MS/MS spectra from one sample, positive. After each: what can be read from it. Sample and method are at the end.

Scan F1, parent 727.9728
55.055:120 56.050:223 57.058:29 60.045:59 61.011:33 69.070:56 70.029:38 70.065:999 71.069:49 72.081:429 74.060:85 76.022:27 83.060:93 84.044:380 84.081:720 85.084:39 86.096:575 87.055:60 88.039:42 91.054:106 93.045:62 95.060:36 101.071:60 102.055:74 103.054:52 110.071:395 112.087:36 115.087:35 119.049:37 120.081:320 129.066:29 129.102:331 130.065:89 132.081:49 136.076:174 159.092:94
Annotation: Fragments with one fitting formula: 159.092 C10H11N2+, 136.076 C8H10NO+, 130.065 C9H8N+, 129.102 C6H13N2O+, 120.081 C8H10N+, 110.071 C5H8N3+, 103.054 C8H7+, 102.055 C4H8NO2+, 101.071 C4H9N2O+, 93.045 C5H5N2+, 91.054 C7H7+, 87.055 C3H7N2O+, 86.096 C5H12N+, 84.081 C5H10N+, 84.044 C4H6NO+, 83.060 C4H7N2+, 74.060 C3H8NO+, 72.081 C4H10N+, 70.065 C4H8N+, 69.070 C5H9+, 60.045 C2H6NO+, 56.050 C3H6N+, 55.055 C4H7+. Possible markers: 136.076 (tyrosine immonium), 120.081 (phenylalanine immonium), 110.071 (histidine immonium). Observed at 2.5 min.

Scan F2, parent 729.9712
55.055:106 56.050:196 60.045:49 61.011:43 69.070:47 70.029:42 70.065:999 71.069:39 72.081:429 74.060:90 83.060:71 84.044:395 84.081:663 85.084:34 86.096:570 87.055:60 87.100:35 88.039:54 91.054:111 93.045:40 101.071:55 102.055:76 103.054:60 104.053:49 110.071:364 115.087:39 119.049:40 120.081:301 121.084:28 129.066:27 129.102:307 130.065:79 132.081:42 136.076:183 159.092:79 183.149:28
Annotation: Fragments with one fitting formula: 159.092 C10H11N2+, 136.076 C8H10NO+, 130.065 C9H8N+, 129.102 C6H13N2O+, 120.081 C8H10N+, 110.071 C5H8N3+, 103.054 C8H7+, 102.055 C4H8NO2+, 101.071 C4H9N2O+, 91.054 C7H7+, 88.039 C3H6NO2+, 87.055 C3H7N2O+, 86.096 C5H12N+, 84.081 C5H10N+, 84.044 C4H6NO+, 83.060 C4H7N2+, 74.060 C3H8NO+, 72.081 C4H10N+, 70.065 C4H8N+, 56.050 C3H6N+, 55.055 C4H7+. Possible markers: 136.076 (tyrosine immonium), 120.081 (phenylalanine immonium), 110.071 (histidine immonium). Observed at 2.5 min.

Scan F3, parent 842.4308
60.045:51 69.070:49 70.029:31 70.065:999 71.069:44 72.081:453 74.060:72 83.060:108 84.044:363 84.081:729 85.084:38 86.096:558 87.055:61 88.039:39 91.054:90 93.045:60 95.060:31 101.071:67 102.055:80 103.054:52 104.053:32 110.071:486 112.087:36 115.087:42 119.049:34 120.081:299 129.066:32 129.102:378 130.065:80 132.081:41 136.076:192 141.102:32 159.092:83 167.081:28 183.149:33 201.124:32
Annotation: Fragments with one fitting formula: 159.092 C10H11N2+, 136.076 C8H10NO+, 130.065 C9H8N+, 129.102 C6H13N2O+, 120.081 C8H10N+, 110.071 C5H8N3+, 103.054 C8H7+, 102.055 C4H8NO2+, 101.071 C4H9N2O+, 93.045 C5H5N2+, 91.054 C7H7+, 87.055 C3H7N2O+, 86.096 C5H12N+, 84.081 C5H10N+, 84.044 C4H6NO+, 83.060 C4H7N2+, 74.060 C3H8NO+, 72.081 C4H10N+, 70.065 C4H8N+, 60.045 C2H6NO+. Possible markers: 136.076 (tyrosine immonium), 120.081 (phenylalanine immonium), 110.071 (histidine immonium). Observed at 2.5 min.

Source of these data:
Species: Mus musculus
Mass spectrometer: Q Exactive
Study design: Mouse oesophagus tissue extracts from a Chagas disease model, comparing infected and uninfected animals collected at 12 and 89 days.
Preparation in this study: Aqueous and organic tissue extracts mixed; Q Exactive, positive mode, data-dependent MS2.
Method: Q Exactive, positive mode, ddMS2
Material: oesophagus tissue
Extract: aqueous and organic extracts mixed
Data set: Mice GIMap Oesophagus Positive
